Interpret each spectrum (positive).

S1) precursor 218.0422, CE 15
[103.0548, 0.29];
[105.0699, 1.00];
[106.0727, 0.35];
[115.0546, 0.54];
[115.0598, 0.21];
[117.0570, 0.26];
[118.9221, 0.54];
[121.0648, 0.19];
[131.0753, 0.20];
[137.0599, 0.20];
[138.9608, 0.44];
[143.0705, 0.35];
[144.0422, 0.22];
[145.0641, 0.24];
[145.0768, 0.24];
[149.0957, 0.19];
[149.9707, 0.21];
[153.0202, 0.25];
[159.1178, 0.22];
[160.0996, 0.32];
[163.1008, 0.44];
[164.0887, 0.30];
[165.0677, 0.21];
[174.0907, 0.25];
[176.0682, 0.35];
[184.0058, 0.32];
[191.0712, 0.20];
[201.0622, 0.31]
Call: Ion formula probably C9H9NNaO4+. This ion alone may not settle the call. Much of the strong signal is not assigned to this ion. It comes off at 158 s.

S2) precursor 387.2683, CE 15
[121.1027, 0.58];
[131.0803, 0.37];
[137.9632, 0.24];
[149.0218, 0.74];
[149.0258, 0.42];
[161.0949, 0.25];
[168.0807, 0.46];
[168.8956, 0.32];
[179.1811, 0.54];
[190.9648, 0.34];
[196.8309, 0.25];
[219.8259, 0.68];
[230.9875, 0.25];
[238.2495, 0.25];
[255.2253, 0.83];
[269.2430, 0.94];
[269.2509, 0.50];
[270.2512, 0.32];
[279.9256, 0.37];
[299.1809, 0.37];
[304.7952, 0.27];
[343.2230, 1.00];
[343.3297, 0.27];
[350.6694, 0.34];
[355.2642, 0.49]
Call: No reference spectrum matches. Formula: undetermined. Losses from the precursor: C5H8O4 to 255.2253. Fragments with one fitting formula: 131.0803 C5H11N2O2+, 121.1027 C9H13+. It comes off at 496 s.

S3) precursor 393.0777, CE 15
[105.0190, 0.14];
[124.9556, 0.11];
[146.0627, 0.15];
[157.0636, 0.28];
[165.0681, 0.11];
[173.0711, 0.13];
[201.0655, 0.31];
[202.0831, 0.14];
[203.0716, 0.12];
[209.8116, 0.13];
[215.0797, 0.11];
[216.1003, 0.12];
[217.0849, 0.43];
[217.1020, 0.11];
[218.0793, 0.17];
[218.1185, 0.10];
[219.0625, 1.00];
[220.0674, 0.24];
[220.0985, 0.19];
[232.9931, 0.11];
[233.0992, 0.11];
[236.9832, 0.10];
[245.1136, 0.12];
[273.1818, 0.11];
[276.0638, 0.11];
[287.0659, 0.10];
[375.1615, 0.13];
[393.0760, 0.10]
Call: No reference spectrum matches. Candidate ion formulas, none certain: C14H21N2O7S2+, score 0.17. It comes off at 138 s.

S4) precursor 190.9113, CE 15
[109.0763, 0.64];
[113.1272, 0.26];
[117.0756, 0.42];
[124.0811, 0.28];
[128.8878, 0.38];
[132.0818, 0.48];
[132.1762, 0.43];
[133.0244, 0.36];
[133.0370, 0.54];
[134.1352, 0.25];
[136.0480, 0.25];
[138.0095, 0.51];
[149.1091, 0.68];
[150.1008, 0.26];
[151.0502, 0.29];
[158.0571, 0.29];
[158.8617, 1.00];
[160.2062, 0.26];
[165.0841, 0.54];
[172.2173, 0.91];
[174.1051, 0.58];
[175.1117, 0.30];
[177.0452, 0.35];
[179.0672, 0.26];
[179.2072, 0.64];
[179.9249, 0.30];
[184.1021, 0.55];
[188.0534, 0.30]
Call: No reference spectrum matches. Formula: undetermined. The spectrum may be mixed. It comes off at 713 s.

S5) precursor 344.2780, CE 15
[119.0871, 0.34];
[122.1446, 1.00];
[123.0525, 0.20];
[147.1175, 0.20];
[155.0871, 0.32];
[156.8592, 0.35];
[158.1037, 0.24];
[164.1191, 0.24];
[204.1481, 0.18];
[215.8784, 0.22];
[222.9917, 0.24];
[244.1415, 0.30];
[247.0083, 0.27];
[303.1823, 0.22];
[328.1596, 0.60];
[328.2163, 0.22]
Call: Ion formula probably C19H38NO4+. This scan alone may not settle the call. Much of the strong signal is not assigned to this ion. It comes off at 460 s.

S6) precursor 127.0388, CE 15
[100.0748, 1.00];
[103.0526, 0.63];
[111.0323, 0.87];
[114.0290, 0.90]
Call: Ion formula probably C6H7O3+. Much of the strong signal is not assigned to this ion. It comes off at 98 s.

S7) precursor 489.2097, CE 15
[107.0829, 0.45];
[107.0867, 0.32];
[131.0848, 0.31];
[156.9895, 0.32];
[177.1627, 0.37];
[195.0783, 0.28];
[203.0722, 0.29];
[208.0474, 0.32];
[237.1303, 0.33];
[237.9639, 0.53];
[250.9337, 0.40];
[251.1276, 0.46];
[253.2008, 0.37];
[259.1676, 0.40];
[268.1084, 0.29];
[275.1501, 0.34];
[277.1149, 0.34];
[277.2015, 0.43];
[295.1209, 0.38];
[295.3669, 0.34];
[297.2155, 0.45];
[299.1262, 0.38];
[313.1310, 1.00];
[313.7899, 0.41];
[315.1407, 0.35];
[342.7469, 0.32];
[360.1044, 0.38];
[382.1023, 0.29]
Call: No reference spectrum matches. Formula: undetermined. Fragments with one fitting formula: 107.0867 C8H11+. It comes off at 343 s.

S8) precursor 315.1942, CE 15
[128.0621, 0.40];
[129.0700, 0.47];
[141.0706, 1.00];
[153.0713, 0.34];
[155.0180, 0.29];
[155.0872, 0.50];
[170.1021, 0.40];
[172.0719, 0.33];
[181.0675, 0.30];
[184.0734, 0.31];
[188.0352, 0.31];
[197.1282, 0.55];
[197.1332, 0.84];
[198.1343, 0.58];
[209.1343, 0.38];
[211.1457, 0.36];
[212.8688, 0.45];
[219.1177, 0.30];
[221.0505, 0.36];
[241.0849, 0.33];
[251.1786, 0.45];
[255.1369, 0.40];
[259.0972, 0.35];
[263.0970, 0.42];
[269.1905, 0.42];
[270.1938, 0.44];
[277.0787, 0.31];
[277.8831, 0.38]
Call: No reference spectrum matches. Formula: undetermined. Losses from the precursor: CH2O2 to 269.1905, CH2O2 + H2O to 251.1786. Fragments with one fitting formula: 141.0706 C11H9+, 129.0700 C10H9+. It comes off at 203 s.

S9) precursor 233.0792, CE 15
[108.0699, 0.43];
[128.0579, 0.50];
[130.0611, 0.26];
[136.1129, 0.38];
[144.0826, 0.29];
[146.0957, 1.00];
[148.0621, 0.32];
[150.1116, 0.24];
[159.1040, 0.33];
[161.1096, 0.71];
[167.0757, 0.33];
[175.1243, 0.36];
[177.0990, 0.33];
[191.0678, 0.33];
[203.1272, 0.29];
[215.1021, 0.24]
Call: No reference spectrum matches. Formula: undetermined. Losses from the precursor: C2H2O to 191.0678. The spectrum may be mixed. It comes off at 752 s.

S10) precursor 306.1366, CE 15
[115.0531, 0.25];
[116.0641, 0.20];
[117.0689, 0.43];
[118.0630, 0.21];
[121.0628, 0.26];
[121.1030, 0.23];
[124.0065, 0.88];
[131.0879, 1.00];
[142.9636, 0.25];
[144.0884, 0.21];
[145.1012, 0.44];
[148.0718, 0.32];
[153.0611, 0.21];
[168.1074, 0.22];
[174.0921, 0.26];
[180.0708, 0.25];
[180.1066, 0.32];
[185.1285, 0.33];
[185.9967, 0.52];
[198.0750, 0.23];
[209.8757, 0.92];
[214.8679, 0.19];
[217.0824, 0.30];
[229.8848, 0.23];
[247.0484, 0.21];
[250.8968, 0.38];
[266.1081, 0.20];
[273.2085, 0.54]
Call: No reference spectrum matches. Formula: undetermined. Fragments with one fitting formula: 145.1012 C11H13+. It comes off at 271 s.

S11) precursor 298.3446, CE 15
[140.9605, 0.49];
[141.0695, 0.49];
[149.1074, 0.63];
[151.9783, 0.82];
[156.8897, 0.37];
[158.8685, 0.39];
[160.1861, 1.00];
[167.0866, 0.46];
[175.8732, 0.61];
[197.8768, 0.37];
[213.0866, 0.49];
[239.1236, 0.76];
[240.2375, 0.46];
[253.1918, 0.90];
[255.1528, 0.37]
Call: Ion formula probably C20H44N+. This scan alone may not settle the call. Much of the strong signal is not assigned to this ion. It comes off at 501 s.

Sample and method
Acquired on: Waters SYNAPT G2-S
